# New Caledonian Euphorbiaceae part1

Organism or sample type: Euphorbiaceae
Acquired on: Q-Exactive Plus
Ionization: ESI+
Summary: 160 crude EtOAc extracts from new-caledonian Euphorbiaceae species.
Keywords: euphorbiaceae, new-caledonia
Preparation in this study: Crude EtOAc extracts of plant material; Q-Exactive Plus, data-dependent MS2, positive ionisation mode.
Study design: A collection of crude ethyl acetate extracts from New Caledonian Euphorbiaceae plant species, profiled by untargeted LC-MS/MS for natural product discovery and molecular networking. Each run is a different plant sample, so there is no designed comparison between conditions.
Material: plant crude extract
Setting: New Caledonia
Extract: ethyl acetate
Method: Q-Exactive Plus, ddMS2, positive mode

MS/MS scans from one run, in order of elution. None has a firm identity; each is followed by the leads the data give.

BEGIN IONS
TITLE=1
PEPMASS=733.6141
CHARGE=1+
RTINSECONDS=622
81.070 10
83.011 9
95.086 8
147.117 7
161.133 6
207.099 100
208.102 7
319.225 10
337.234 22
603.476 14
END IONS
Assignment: Small ions: 161.133 C12H17+, 147.117 C11H15+, 95.086 C7H11+, 81.070 C6H9+.

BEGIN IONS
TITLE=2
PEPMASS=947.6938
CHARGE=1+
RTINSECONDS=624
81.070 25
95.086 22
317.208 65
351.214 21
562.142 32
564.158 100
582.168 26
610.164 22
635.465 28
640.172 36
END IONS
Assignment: Small ions: 95.086 C7H11+, 81.070 C6H9+.

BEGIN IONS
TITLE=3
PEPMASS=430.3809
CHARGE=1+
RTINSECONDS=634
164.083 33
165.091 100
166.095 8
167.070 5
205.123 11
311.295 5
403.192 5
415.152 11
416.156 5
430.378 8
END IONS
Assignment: Unassigned.

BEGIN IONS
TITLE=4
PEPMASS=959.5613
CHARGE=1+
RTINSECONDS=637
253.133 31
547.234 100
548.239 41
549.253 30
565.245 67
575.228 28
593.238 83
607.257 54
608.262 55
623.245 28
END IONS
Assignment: No confident match or formula.

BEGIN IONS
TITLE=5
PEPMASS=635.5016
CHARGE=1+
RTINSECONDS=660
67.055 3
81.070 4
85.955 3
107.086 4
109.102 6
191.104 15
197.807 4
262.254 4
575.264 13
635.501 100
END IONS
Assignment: Small ions: 109.102 C8H13+, 107.086 C8H11+, 81.070 C6H9+, 67.055 C5H7+.
